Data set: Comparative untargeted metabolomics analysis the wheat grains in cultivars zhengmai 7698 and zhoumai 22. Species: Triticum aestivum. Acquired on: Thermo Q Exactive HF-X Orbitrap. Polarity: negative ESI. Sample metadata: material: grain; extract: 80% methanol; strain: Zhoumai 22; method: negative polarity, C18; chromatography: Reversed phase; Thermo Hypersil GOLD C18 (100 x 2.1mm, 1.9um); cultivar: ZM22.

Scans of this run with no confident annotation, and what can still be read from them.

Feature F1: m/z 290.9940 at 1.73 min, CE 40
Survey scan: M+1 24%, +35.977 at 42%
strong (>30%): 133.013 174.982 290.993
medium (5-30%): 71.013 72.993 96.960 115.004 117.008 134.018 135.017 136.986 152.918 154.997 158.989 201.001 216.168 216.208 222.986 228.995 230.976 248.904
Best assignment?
Unknown.

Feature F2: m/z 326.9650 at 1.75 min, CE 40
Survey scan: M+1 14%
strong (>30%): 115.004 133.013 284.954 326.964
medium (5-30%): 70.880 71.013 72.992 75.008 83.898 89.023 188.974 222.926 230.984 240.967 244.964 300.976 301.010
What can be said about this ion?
No confident match or formula.

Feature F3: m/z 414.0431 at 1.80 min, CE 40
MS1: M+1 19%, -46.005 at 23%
strong (>30%): 78.958 [O3P-] 134.048 300.967 301.008 346.056
medium (5-30%): 96.969 [H2O4P-] 113.966 139.124 368.039
Best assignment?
Ion formula probably C11H14N5NaO9P-. Another ion of the same compound would help confirm this.

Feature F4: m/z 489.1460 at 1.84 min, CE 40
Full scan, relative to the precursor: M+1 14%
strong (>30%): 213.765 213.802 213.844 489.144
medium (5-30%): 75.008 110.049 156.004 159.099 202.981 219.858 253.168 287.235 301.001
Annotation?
Ion formula probably C17H29O16-. Another ion of the same compound would help confirm this. Some main peaks are unassigned, so the spectrum may be mixed.

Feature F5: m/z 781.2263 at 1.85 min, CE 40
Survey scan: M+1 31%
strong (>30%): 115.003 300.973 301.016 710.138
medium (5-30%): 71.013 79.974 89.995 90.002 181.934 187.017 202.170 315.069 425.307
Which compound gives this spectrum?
No confident match or formula.

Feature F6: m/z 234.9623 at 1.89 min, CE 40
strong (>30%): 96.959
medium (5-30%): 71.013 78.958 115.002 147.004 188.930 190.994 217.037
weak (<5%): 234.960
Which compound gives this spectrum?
Unknown. The spectrum may be mixed.

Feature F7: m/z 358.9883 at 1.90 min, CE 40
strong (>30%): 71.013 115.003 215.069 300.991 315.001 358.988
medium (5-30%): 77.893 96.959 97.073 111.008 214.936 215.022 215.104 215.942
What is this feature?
No confident match or formula.

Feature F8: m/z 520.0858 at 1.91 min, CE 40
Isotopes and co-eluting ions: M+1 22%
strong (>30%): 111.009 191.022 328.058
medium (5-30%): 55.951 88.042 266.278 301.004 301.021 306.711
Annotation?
Ranked ion formulas (unconfirmed): C19H23NO14P-, score 0.72. If right, neutral C19H24NO14P, [M-H]-. Under C19H23NO14P-: peaks explained: 328.058 C13H15NO7P-, 111.009 C5H3O3-.
